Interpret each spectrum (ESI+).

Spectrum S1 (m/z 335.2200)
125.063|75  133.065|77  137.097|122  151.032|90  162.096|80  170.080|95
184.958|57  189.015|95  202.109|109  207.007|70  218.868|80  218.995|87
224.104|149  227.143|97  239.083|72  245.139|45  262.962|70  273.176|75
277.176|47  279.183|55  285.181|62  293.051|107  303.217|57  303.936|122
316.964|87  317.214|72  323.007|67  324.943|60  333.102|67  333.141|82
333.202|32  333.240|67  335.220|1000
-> Ion formula probably C20H31O4+. A better scan would help confirm this. Eluted at 6.6 min.

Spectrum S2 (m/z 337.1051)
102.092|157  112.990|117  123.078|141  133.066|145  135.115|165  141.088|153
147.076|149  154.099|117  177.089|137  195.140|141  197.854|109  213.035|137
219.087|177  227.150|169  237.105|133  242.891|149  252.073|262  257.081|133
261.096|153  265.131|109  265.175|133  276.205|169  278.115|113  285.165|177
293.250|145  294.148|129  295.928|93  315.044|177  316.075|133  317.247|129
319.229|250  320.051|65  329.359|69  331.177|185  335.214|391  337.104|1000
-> Ion formula probably C18H18NaO5+. Much of the strong signal is not assigned to this ion. Eluted at 7.1 min.

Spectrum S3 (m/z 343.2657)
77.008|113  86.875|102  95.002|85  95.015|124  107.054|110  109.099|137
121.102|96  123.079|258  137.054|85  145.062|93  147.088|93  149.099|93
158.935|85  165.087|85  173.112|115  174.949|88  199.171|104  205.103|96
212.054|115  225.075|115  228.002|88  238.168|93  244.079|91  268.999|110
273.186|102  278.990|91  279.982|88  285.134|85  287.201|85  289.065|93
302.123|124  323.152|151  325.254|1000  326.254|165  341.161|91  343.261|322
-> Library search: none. Formula: undetermined. Precursor loses H2O to 325.254. Fragments with one fitting formula: 121.102 C9H13+. Eluted at 6.7 min.

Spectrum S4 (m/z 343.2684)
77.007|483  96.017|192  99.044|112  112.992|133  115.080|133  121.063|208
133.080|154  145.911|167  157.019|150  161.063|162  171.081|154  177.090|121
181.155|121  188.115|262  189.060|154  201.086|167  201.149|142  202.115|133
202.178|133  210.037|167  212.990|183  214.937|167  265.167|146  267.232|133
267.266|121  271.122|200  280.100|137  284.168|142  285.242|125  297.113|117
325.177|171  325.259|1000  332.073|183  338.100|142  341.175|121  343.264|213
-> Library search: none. Formula: undetermined. Precursor loses H2O to 325.259. Fragments with one fitting formula: 99.044 C5H7O2+. Eluted at 6.7 min.

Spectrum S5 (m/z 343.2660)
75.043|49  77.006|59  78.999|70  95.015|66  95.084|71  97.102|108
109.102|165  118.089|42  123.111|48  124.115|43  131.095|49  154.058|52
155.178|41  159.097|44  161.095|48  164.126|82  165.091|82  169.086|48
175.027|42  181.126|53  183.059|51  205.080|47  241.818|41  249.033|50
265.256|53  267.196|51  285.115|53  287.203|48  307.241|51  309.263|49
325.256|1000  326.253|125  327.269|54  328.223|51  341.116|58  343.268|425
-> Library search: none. Ranked ion formulas (unconfirmed): C20H39O2S+ (score 0.08, explains 38%). Precursor loses H2O to 325.256. Fragments with one fitting formula: 109.102 C8H13+, 97.102 C7H13+. Eluted at 7.1 min.

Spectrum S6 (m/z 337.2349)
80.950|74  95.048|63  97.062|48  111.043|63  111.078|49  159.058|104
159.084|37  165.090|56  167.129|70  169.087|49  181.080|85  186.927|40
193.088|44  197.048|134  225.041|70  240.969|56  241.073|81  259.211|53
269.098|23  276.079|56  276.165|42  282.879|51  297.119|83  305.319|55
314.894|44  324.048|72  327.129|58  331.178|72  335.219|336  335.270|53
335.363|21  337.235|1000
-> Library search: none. Formula: undetermined. Fragments with one fitting formula: 167.129 C8H15N4+. Eluted at 6.9 min.

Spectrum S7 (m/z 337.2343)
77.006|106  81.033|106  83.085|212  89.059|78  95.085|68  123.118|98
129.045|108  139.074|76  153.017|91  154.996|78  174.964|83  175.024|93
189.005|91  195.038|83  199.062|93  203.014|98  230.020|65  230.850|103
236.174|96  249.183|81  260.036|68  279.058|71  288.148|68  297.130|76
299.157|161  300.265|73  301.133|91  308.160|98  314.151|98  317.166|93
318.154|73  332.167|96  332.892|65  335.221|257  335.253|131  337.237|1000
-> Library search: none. Formula: undetermined. Fragments with one fitting formula: 129.045 C8H5N2+, 95.085 C7H11+, 83.085 C6H11+. Eluted at 6.9 min.

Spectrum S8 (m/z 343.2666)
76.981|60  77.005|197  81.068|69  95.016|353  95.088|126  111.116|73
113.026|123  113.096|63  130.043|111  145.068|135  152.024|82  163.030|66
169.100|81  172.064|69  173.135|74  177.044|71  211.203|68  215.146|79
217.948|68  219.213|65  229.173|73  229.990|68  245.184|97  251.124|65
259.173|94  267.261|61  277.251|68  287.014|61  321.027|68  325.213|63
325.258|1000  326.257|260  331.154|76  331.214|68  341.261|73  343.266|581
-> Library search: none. Formula: undetermined. Fragments with one fitting formula: 113.096 C7H13O+, 111.116 C8H15+. Eluted at 7.1 min.

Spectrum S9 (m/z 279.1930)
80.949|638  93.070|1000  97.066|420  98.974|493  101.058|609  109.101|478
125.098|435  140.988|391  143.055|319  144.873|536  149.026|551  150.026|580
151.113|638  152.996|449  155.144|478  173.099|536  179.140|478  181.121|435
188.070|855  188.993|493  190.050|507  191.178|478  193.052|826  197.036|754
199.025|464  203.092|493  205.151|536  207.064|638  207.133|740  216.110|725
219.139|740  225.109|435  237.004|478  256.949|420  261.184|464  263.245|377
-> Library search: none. Formula: undetermined. Fragments with one fitting formula: 155.144 C10H19O+, 109.101 C8H13+, 97.066 C6H9O+. Eluted at 6.8 min.

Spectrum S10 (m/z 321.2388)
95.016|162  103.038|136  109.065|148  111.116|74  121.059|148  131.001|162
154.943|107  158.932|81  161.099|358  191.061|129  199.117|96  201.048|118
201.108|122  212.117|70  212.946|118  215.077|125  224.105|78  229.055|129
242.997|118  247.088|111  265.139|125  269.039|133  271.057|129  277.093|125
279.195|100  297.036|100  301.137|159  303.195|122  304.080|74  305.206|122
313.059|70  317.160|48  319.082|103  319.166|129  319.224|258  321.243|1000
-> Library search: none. Formula: undetermined. Fragments with one fitting formula: 111.116 C8H15+, 109.065 C7H9O+, 103.038 C4H7O3+. Eluted at 6.8 min.

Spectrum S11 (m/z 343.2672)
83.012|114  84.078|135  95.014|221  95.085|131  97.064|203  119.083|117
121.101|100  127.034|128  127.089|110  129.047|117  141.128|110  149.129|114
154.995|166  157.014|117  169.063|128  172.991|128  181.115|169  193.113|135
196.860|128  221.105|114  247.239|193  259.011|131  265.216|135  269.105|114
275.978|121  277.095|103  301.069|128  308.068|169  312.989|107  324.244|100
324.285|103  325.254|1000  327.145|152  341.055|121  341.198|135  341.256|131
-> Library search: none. Formula: undetermined. Fragments with one fitting formula: 141.128 C9H17O+, 121.101 C9H13+, 95.085 C7H11+, 83.012 C4H3O2+. Eluted at 6.6 min.

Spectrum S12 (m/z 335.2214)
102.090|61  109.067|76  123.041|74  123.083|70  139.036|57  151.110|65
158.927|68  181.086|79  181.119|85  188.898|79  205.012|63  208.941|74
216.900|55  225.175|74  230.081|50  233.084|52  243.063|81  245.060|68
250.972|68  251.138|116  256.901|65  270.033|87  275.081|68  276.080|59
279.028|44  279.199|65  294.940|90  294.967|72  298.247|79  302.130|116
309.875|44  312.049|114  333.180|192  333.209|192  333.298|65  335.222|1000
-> Composition C20H31O4+; not identified further. A better scan would help confirm this. Eluted at 6.6 min.

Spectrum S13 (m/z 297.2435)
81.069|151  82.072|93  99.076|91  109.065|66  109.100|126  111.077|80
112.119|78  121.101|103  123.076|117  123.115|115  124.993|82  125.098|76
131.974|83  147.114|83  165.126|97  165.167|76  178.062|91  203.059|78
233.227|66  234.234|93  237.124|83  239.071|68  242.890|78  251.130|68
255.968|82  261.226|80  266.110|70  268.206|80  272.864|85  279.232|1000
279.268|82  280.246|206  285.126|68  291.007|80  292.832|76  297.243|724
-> Ion formula probably C18H33O3+. (p = 0.85). Eluted at 6.9 min.
Annotated peaks: 81.069 C6H9+; 109.065 C7H9O+; 109.100 C8H13+; 121.101 C9H13+; 233.227 C17H29+ loss of CH2O2 + H2O; 279.232 C18H31O2+ loss of H2O; 297.243 C18H33O3+ precursor

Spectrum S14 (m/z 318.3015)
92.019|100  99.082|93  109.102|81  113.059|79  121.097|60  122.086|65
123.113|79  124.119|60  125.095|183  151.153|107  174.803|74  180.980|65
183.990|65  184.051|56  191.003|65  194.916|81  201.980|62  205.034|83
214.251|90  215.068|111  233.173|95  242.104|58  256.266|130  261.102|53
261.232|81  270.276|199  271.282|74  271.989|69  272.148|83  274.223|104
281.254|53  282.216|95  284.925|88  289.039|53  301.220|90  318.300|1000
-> Ion formula probably C18H40NO3+. The call may need more than this one scan. Eluted at 7.1 min.

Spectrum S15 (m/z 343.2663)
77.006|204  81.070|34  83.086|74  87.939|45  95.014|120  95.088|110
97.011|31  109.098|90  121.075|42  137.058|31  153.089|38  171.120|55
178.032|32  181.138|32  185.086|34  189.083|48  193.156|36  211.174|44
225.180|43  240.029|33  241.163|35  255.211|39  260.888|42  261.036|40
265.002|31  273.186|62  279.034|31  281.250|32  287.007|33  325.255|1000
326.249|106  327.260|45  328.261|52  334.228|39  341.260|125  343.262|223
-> Ion formula probably C20H39O2S+. (p = 0.57). Eluted at 7.1 min.
Annotated peaks: 77.006 C2H5OS+; 83.086 C6H11+; 171.120 C10H19S+; 325.255 C20H37OS+ loss of H2O

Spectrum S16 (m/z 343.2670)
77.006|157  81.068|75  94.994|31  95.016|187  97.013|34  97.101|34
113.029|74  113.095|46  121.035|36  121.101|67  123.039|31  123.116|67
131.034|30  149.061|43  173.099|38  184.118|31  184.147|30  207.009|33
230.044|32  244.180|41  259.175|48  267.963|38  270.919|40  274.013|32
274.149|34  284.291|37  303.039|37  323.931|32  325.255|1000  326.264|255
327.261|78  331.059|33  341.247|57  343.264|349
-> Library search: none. Ranked ion formulas (unconfirmed): C20H39O2S+ (score 0.42, explains 55%). Precursor loses H2O to 325.255. Fragments with one fitting formula: 123.116 C9H15+, 121.101 C9H13+. Eluted at 7.1 min.

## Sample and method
Instrument: maXis 4G
Study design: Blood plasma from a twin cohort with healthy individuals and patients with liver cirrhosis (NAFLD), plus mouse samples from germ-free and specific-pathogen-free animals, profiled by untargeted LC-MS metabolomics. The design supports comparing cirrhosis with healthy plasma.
Run type: blank
Title: Nobel twin study blood plasma
Repository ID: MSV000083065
